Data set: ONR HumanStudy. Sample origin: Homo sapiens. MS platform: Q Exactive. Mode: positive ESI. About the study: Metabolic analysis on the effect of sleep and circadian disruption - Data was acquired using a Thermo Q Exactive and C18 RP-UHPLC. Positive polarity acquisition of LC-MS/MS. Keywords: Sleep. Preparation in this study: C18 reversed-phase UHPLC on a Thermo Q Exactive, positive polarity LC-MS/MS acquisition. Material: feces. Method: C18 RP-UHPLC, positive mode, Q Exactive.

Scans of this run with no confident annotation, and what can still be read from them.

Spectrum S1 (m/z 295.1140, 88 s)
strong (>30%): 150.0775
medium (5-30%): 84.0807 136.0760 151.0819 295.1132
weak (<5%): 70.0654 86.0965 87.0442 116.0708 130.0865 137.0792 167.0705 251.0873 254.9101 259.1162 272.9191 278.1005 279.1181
Low-mass fragments fit 84.0807 C5H10N+.

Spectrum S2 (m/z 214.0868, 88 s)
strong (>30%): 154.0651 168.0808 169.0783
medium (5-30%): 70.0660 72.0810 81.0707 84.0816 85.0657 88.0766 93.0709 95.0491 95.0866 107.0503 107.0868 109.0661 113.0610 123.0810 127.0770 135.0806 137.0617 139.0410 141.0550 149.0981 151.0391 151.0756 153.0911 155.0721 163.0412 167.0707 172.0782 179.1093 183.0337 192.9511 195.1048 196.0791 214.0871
Best ion formula, uncertain: C13H12NO2+. This spectrum alone may not be enough to confirm it.

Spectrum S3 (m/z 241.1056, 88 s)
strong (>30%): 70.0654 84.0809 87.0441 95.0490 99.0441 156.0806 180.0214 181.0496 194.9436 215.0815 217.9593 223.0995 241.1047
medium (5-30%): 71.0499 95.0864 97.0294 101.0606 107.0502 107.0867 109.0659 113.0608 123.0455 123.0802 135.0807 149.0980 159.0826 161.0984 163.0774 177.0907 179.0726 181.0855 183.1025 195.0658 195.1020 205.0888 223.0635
Mass differences fit C2H4O2 to 181.0855, CH2O2 + H2O to 177.0907, C6H10O4 to 95.0490. Low-mass fragments fit 113.0608 C6H9O2+, 101.0606 C5H9O2+, 95.0864 C7H11+, 87.0441 C4H7O2+, 84.0809 C5H10N+, 71.0499 C4H7O+, 70.0654 C4H8N+. Often a marker: 84.0809 (lysine or pipecolate immonium), 70.0654 (proline immonium); isomers are possible.

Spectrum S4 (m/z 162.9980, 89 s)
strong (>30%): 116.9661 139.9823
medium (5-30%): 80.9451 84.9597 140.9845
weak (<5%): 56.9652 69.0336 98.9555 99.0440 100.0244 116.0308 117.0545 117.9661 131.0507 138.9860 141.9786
Likely inorganic or metal-containing ion. Estimated probability 0.80.

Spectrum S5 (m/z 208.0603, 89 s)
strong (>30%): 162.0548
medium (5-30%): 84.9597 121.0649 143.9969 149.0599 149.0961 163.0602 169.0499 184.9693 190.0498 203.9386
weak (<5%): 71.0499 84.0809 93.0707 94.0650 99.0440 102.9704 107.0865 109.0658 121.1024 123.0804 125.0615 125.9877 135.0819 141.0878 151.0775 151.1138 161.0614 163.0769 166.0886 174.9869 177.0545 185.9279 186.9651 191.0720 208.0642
Ion C10H10NO4+, likely [M+H]+ of C10H9NO4; structure open. Estimated probability 0.82.
Annotated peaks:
m/z 190.0498 C10H8NO3+ (H2O lost)
m/z 169.0499 C8H9O4+ (C2HN lost)
m/z 162.0548 C9H8NO2+ (CH2O2 lost)
m/z 149.0599 C9H9O2+ (CHNO2 lost)
m/z 121.0649 C8H9O+ (C2HNO3 lost)

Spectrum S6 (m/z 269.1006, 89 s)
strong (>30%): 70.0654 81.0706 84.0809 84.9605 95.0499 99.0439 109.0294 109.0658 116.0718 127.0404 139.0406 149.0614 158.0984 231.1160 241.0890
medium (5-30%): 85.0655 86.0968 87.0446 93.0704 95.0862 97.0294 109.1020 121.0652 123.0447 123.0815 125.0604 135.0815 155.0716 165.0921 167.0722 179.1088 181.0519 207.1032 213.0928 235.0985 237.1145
Low-mass fragments fit 125.0604 C7H9O2+, 123.0447 C7H7O2+, 116.0718 C5H10NO2+, 109.1020 C8H13+, 109.0658 C7H9O+, 97.0294 C5H5O2+, 95.0862 C7H11+, 95.0499 C6H7O+, 93.0704 C7H9+, 87.0446 C4H7O2+, 86.0968 C5H12N+, 85.0655 C5H9O+, 84.0809 C5H10N+, 81.0706 C6H9+, 70.0654 C4H8N+. Often a marker: 86.0968 (leucine or isoleucine immonium), 84.0809 (lysine or pipecolate immonium), 70.0654 (proline immonium); isomers are possible.

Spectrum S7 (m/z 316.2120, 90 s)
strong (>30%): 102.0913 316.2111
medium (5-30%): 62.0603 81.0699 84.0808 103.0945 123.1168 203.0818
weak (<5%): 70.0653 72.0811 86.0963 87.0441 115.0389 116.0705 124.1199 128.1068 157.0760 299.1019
Ion C16H30NO5+, likely [M+H]+ of C16H29NO5; structure open. Class: Fatty Acyls. Estimated probability 0.88.
Candidates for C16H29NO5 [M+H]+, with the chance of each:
COC(=O)CCC(=O)OCCN1C(C)(C)CC(O)CC1(C)C (0.11)
CC1(C)CC(OC(=O)CCCC(=O)O)CC(C)(C)N1CCO (in silico) (0.03)
COC(=O)CCC(=O)OC1CC(C)(C)N(CCO)C(C)(C)C1 (in silico) (0.03)
other (0.83)
Annotated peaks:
m/z 316.2111 C16H30NO5+ (precursor)
m/z 123.1168 C9H15+
m/z 116.0705 C5H10NO2+
m/z 102.0913 C5H12NO+
m/z 84.0808 C5H10N+
m/z 81.0699 C6H9+
m/z 62.0603 C2H8NO+

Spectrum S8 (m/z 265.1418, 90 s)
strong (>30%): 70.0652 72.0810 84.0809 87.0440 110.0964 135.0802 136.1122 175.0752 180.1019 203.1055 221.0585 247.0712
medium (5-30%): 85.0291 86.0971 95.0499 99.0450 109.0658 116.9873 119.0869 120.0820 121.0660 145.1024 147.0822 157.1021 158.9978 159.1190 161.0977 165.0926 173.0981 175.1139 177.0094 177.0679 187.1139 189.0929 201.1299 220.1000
Low-mass fragments fit 136.1122 C9H14N+, 110.0964 C7H12N+, 109.0658 C7H9O+, 99.0450 C5H7O2+, 95.0499 C6H7O+, 87.0440 C4H7O2+, 86.0971 C5H12N+, 85.0291 C4H5O2+, 84.0809 C5H10N+, 72.0810 C4H10N+, 70.0652 C4H8N+. Often a marker: 86.0971 (leucine or isoleucine immonium), 84.0809 (lysine or pipecolate immonium), 70.0652 (proline immonium); isomers are possible.

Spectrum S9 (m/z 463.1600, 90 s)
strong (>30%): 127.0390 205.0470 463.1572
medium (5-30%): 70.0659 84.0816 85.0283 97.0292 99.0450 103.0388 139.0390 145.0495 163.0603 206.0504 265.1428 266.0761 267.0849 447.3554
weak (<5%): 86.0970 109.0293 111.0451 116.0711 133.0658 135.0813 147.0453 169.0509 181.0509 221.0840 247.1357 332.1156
Ion C21H28NaO10+, likely [M+Na]+ of C21H28O10; structure open. A better scan would help confirm this. Estimated probability 0.78.
Candidates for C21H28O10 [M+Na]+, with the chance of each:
COc1cc(C(O)C(CO)Oc2c(OC)cc(C(O)C(O)CO)cc2OC)ccc1O (0.15)
other (0.85)
Annotated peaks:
m/z 463.1572 C21H28NaO10+ (precursor)
m/z 266.0761 C11H15NaO6+•
m/z 205.0470 C9H10NaO4+
m/z 163.0603 C6H11O5+
m/z 145.0495 C6H9O4+
m/z 139.0390 C7H7O3+
m/z 127.0390 C6H7O3+
m/z 109.0293 C6H5O2+
m/z 103.0388 C4H7O3+
m/z 99.0450 C5H7O2+
m/z 97.0292 C5H5O2+
m/z 85.0283 C4H5O2+

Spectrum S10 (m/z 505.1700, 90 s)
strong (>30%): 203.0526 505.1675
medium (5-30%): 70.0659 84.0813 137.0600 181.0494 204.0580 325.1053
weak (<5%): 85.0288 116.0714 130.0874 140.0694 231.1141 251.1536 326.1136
[M+Na]+ of C23H30O11; a weak lead is Hovetrichoside A, COc1cc(C(CO)C(OC2OC(CO)C(O)C(O)C2O)c2ccc(O)c(OC)c2)ccc1O or something close to it. Class: Stilbenes. Estimated probability 0.59.
Candidates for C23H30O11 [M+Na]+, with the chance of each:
Hovetrichoside A, COc1cc(C(CO)C(OC2OC(CO)C(O)C(O)C2O)c2ccc(O)c(OC)c2)ccc1O (0.59)
other (0.41)
Annotated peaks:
m/z 505.1675 C23H30NaO11+ (precursor)
m/z 325.1053 C17H18NaO5+
m/z 203.0526 C6H12NaO6+
m/z 181.0494 C9H9O4+
m/z 137.0600 C8H9O2+

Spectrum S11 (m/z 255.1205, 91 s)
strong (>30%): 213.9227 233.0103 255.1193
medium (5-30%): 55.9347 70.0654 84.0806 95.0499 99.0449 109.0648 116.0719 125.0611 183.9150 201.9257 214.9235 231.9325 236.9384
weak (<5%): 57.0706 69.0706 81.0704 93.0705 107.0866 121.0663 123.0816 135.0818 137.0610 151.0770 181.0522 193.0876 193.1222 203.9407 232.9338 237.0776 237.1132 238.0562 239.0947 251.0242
Low-mass fragments fit 99.0449 C5H7O2+, 93.0705 C7H9+, 84.0806 C5H10N+, 81.0704 C6H9+, 70.0654 C4H8N+, 69.0706 C5H9+, 57.0706 C4H9+. Often a marker: 84.0806 (lysine or pipecolate immonium), 70.0654 (proline immonium); isomers are possible.

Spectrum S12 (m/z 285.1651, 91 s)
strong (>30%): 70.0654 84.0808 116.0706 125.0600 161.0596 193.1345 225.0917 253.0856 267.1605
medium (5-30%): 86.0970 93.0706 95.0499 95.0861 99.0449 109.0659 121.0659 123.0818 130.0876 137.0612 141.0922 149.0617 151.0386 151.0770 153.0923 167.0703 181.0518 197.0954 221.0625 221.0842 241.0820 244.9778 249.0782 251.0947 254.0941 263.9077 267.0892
Low-mass fragments fit 121.0659 C8H9O+, 116.0706 C5H10NO2+, 109.0659 C7H9O+, 99.0449 C5H7O2+, 95.0861 C7H11+, 95.0499 C6H7O+, 93.0706 C7H9+, 86.0970 C5H12N+, 84.0808 C5H10N+, 70.0654 C4H8N+. Often a marker: 86.0970 (leucine or isoleucine immonium), 84.0808 (lysine or pipecolate immonium), 70.0654 (proline immonium); isomers are possible.

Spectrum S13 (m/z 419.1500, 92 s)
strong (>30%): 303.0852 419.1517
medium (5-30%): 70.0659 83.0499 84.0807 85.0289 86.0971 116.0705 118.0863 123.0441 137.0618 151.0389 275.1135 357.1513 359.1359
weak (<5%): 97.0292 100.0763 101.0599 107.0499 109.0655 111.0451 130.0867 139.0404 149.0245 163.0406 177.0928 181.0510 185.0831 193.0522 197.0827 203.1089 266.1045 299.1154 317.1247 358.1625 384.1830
Low-mass fragments fit 118.0863 C5H12NO2+, 116.0705 C5H10NO2+, 111.0451 C6H7O2+, 109.0655 C7H9O+, 107.0499 C7H7O+, 100.0763 C5H10NO+, 97.0292 C5H5O2+, 86.0971 C5H12N+, 85.0289 C4H5O2+, 84.0807 C5H10N+, 83.0499 C5H7O+, 70.0659 C4H8N+. Often a marker: 86.0971 (leucine or isoleucine immonium), 84.0807 (lysine or pipecolate immonium), 70.0659 (proline immonium); isomers are possible.

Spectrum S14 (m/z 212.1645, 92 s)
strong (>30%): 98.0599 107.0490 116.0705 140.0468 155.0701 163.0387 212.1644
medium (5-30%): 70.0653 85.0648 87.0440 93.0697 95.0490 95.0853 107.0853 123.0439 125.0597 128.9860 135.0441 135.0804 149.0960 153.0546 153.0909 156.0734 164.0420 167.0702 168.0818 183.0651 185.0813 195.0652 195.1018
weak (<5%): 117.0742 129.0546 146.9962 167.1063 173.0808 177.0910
Best ion formula, uncertain: C12H22NO2+. A better scan would help confirm this. Some main peaks are unassigned, so the spectrum may be mixed.

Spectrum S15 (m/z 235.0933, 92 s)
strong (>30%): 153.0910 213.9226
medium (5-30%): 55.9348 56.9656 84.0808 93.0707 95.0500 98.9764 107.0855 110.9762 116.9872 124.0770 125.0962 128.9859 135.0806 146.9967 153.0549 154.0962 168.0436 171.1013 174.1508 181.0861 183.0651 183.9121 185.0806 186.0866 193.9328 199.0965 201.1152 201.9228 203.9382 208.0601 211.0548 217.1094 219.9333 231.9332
Low-mass fragments fit 107.0855 C8H11+, 95.0500 C6H7O+, 93.0707 C7H9+.

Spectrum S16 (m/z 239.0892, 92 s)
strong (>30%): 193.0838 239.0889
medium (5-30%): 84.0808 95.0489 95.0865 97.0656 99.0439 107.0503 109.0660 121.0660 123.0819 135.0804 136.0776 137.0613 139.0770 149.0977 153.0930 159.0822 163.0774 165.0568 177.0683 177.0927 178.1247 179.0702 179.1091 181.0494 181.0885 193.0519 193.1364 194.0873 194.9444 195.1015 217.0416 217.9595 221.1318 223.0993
Mass differences fit CH2O2 to 193.0838. Low-mass fragments fit 97.0656 C6H9O+, 95.0865 C7H11+, 84.0808 C5H10N+. Often a marker: 84.0808 (lysine or pipecolate immonium); isomers are possible.
